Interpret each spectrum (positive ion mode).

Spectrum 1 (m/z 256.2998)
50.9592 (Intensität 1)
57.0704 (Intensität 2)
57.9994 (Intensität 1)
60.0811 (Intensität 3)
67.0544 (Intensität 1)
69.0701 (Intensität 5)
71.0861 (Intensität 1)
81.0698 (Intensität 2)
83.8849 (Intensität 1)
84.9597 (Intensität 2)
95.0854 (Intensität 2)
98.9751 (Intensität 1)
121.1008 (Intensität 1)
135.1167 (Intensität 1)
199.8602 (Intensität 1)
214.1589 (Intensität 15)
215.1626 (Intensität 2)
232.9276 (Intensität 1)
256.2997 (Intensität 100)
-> The ion is C17H38N+. Elutes at 6.6 min.

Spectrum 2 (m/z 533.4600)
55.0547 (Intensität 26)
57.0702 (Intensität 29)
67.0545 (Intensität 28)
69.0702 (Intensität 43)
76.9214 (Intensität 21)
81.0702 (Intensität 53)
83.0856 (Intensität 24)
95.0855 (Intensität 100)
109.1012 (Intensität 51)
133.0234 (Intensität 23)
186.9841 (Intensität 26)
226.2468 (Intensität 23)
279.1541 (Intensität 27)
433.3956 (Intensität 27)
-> Small ions: 109.1012 C8H13+, 95.0855 C7H11+, 83.0856 C6H11+, 81.0702 C6H9+, 69.0702 C5H9+, 67.0545 C5H7+, 57.0702 C4H9+, 55.0547 C4H7+. Ranked ion formulas (unconfirmed): C31H65O4S+, score 0.13. Elutes at 8.9 min.

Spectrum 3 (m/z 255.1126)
81.0699 (Intensität 3) C6H9+
84.9598 (Intensität 4)
92.0494 (Intensität 3) C6H6N+
93.0702 (Intensität 3) C7H9+
95.0855 (Intensität 4) C7H11+
111.0440 (Intensität 8) C6H7O2+
158.9283 (Intensität 3)
181.1585 (Intensität 10)
182.0964 (Intensität 4) C13H12N+ (loss of C2H3NO2)
184.0983 (Intensität 3)
184.1127 (Intensität 4) C13H14N+ (loss of C2HNO2)
199.1232 (Intensität 13) C13H15N2+ (loss of C2O2)
209.1073 (Intensität 3) C14H13N2+ (loss of CH2O2)
210.0905 (Intensität 10) C14H12NO+ (loss of CH3NO)
211.0856 (Intensität 4)
212.0904 (Intensität 13)
212.1096 (Intensität 6)
225.0661 (Intensität 8) C13H9N2O2+ (loss of C2H6)
227.0826 (Intensität 30)
227.1177 (Intensität 63) C14H15N2O+ (loss of CO)
232.9280 (Intensität 7)
236.1619 (Intensität 4)
237.1464 (Intensität 3)
239.0813 (Intensität 3) C14H11N2O2+ (loss of CH4)
240.0894 (Intensität 40) C14H12N2O2+•
255.1124 (Intensität 100) C15H15N2O2+ precursor
-> Likely formula C15H14N2O2 ([M+H]+, ion C15H15N2O2+). Elutes at 4.3 min.

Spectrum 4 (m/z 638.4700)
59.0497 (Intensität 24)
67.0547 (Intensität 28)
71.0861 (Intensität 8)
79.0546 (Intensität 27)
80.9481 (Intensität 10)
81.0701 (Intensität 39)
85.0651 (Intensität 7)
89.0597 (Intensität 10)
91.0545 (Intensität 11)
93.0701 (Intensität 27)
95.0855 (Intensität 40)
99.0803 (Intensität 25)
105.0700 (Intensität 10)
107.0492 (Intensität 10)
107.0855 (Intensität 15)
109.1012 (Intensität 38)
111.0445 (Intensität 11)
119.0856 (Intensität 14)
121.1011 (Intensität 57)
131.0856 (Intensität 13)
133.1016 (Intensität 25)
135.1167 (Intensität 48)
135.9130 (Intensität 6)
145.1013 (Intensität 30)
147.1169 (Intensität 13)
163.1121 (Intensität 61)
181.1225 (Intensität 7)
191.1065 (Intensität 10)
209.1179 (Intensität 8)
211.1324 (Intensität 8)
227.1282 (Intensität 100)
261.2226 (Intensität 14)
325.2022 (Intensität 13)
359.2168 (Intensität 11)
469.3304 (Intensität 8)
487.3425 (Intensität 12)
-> Small ions: 163.1121 C11H15O+, 147.1169 C11H15+, 145.1013 C11H13+, 135.1167 C10H15+, 133.1016 C10H13+, 131.0856 C10H11+, 121.1011 C9H13+, 119.0856 C9H11+, 111.0445 C6H7O2+, 109.1012 C8H13+, 107.0855 C8H11+, 107.0492 C7H7O+, 105.0700 C8H9+, 99.0803 C6H11O+, 95.0855 C7H11+, 93.0701 C7H9+, 91.0545 C7H7+, 89.0597 C4H9O2+, 85.0651 C5H9O+, 81.0701 C6H9+, 79.0546 C6H7+, 71.0861 C5H11+, 67.0547 C5H7+, 59.0497 C3H7O+. Elutes at 8.6 min.

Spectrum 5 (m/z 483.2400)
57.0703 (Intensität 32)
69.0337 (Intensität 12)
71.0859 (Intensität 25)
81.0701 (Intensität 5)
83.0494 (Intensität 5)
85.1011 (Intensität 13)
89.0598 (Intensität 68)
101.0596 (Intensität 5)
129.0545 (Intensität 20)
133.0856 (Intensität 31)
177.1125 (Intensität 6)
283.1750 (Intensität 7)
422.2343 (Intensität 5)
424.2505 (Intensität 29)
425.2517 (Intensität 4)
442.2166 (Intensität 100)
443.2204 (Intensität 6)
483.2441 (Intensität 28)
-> Small ions: 133.0856 C6H13O3+, 129.0545 C6H9O3+, 101.0596 C5H9O2+, 89.0598 C4H9O2+, 85.1011 C6H13+, 81.0701 C6H9+, 71.0859 C5H11+, 69.0337 C4H5O+, 57.0703 C4H9+. Elutes at 7.5 min.

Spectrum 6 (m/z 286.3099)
57.0704 (Intensität 41) C4H9+
60.0812 (Intensität 9) C3H10N+
69.0705 (Intensität 5) C5H9+
71.0858 (Intensität 35) C5H11+
81.0699 (Intensität 5) C6H9+
84.9600 (Intensität 8)
85.1013 (Intensität 24) C6H13+
95.0856 (Intensität 5) C7H11+
97.1014 (Intensität 5) C7H13+
145.1013 (Intensität 6)
203.1792 (Intensität 8)
222.9002 (Intensität 8)
230.2039 (Intensität 5)
240.9105 (Intensität 12)
240.9387 (Intensität 9)
245.9138 (Intensität 10)
263.9260 (Intensität 7)
269.2252 (Intensität 9)
286.3099 (Intensität 100) C18H40NO+ precursor
-> Likely formula C18H39NO ([M+H]+, ion C18H40NO+). A better scan would help confirm this. Elutes at 7.4 min.

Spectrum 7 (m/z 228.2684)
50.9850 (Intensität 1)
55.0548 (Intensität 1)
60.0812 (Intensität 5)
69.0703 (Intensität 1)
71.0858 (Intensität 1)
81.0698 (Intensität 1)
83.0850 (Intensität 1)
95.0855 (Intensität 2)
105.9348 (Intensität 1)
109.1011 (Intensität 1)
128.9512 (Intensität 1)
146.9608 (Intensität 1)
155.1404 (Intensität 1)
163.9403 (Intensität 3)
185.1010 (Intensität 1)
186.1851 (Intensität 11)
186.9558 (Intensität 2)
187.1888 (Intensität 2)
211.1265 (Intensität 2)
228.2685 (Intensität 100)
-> The ion is C15H34N+. Elutes at 5.5 min.

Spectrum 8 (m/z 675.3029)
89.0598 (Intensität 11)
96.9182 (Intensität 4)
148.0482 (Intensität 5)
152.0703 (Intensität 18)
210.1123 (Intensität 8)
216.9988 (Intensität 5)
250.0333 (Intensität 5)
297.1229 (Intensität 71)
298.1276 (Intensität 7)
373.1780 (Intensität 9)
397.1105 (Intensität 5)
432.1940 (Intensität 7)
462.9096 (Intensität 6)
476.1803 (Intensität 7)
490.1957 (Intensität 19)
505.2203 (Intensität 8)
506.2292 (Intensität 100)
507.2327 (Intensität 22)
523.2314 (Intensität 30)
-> Small ions: 152.0703 C8H10NO2+, 89.0598 C4H9O2+. Ranked ion formulas (unconfirmed): C37H47N4O4S2+, score 0.26. Elutes at 4.3 min.

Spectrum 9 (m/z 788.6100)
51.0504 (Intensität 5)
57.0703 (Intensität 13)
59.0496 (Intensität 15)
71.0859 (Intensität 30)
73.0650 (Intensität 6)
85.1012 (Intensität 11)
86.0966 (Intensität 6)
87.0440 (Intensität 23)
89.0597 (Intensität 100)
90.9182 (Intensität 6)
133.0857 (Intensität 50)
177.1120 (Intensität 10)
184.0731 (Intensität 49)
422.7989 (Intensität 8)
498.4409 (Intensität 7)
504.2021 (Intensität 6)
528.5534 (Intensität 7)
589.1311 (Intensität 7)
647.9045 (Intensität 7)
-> Small ions: 133.0857 C6H13O3+, 89.0597 C4H9O2+, 87.0440 C4H7O2+, 86.0966 C5H12N+, 85.1012 C6H13+, 73.0650 C4H9O+, 71.0859 C5H11+, 59.0496 C3H7O+, 57.0703 C4H9+. Elutes at 8.5 min.

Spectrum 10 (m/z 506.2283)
216.8793 (Intensität 12)
448.1838 (Intensität 14)
474.2022 (Intensität 100) C27H28N3O5+ (loss of CH4O)
474.2837 (Intensität 21)
479.5469 (Intensität 13)
506.2296 (Intensität 86) C28H32N3O6+ precursor
-> Tentative composition C28H32N3O6+. Elutes at 4.5 min.

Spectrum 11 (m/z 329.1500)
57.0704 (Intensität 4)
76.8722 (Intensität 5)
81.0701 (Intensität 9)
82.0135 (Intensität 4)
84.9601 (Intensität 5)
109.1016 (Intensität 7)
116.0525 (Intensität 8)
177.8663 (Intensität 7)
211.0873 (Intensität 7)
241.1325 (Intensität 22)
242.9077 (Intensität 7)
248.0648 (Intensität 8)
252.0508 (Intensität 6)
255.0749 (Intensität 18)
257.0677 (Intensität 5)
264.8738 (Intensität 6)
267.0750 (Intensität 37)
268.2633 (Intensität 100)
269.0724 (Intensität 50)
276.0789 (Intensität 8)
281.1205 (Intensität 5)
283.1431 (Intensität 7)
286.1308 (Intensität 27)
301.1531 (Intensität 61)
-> Small ions: 109.1016 C8H13+, 81.0701 C6H9+. Elutes at 5.7 min.

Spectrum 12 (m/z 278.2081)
55.0545 (Intensität 1) C4H7+
57.0703 (Intensität 2) C4H9+
67.0546 (Intensität 10) C5H7+
69.0702 (Intensität 1) C5H9+
71.0855 (Intensität 2) C5H11+
79.0542 (Intensität 2) C6H7+
81.0700 (Intensität 16) C6H9+
83.0857 (Intensität 2) C6H11+
85.0649 (Intensität 1) C5H9O+
91.0541 (Intensität 3) C7H7+
93.0697 (Intensität 7) C7H9+
95.0491 (Intensität 2) C6H7O+
95.0854 (Intensität 11) C7H11+
99.0441 (Intensität 1) C5H7O2+
107.0854 (Intensität 7) C8H11+
109.0647 (Intensität 1) C7H9O+
109.1011 (Intensität 7) C8H13+
111.0804 (Intensität 2) C7H11O+
119.0852 (Intensität 2) C9H11+
121.1009 (Intensität 7) C9H13+
123.1163 (Intensität 6) C9H15+
133.1008 (Intensität 2) C10H13+
135.1167 (Intensität 7) C10H15+
137.1322 (Intensität 1) C10H17+
147.1165 (Intensität 5) C11H15+
149.1324 (Intensität 2) C11H17+
161.1322 (Intensität 1) C12H17+
163.1478 (Intensität 1) C12H19+
173.1325 (Intensität 2) C13H17+
213.9211 (Intensität 1)
219.1724 (Intensität 1) C13H24NaO+ (loss of C2H5NO)
232.8784 (Intensität 2)
243.2112 (Intensität 4)
255.0213 (Intensität 2)
261.2209 (Intensität 2)
278.2084 (Intensität 100) C15H29NNaO2+ precursor
-> Tentative composition C15H29NNaO2+. This ion alone may not settle the call. Elutes at 5.5 min.

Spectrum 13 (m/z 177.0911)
55.9349 (Intensität 5)
88.0216 (Intensität 14)
91.0541 (Intensität 4) C7H7+ (loss of C4H6O2)
105.0336 (Intensität 100) C7H5O+ (loss of C4H8O)
119.0495 (Intensität 17) C8H7O+ (loss of C3H6O)
128.9506 (Intensität 18)
146.9611 (Intensität 5)
150.0913 (Intensität 10)
177.0909 (Intensität 7) C11H13O2+ precursor
-> Likely formula C11H12O2 ([M+H]+, ion C11H13O2+). A better scan would help confirm this. Elutes at 4.0 min.

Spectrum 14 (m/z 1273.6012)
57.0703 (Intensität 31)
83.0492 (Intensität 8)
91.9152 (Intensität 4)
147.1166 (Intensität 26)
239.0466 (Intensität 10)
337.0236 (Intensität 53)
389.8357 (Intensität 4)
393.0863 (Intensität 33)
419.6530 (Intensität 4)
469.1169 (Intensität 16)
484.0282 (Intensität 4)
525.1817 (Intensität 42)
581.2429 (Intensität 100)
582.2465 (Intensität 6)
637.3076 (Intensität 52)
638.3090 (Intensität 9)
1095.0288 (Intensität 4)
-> Small ions: 147.1166 C11H15+, 83.0492 C5H7O+, 57.0703 C4H9+. Elutes at 8.1 min.

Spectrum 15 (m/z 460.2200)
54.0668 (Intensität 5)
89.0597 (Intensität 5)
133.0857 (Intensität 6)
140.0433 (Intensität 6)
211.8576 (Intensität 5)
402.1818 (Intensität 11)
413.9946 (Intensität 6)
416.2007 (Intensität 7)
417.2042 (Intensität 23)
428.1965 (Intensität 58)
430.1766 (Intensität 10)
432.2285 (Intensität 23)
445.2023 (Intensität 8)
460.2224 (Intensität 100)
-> Small ions: 133.0857 C6H13O3+, 89.0597 C4H9O2+. Elutes at 4.6 min.

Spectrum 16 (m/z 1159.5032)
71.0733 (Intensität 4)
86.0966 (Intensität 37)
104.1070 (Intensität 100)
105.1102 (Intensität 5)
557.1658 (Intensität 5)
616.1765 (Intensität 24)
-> Small ions: 104.1070 C5H14NO+, 86.0966 C5H12N+. Elutes at 6.1 min.

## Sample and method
Organism or sample type: Mus musculus
Instrument: Q Exactive
Study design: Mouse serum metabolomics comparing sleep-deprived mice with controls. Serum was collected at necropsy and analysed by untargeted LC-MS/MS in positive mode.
Health: healthy
Strain: C57BL/6N
Method: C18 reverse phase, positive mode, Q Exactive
Treatment: control (no sleep deprivation)
Material: serum
Extract: methanol-water (4:1)
Project: ONR Primary - plasma
Accession: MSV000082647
